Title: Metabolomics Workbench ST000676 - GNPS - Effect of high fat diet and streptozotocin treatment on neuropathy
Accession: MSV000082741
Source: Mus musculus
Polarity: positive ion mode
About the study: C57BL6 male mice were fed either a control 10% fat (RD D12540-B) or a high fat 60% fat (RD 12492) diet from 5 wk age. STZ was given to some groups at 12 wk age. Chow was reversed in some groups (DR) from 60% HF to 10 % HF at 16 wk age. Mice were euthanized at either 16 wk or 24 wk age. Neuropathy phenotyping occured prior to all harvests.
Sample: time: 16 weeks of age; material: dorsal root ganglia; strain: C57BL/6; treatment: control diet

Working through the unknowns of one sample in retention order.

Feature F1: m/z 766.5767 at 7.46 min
strong (>30%): 766.584
medium (5-30%): 625.553 389.307 361.276
weak (<5%): 586.595 406.308 378.275 263.255 262.253 184.072
Result: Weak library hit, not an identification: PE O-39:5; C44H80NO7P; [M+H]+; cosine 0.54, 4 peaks. Formula: undetermined. Precursor loses C2H8NO4P to 625.553.

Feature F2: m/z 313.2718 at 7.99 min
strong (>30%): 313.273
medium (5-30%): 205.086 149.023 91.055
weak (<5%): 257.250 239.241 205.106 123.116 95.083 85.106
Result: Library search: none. Formula: undetermined. Small ions: 123.116 C9H15+, 91.055 C7H7+. Commonly read as 91.055 (benzyl or tropylium), though other structures fit.

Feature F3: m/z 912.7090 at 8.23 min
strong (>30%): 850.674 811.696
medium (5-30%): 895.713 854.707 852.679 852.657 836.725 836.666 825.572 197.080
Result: Fragment formulas: 850.674 C57H88NO4+, 811.696 C56H91O3+, 197.080 C10H13O4+. Ion formula probably C59H94NO6+. Confidence 0.51.
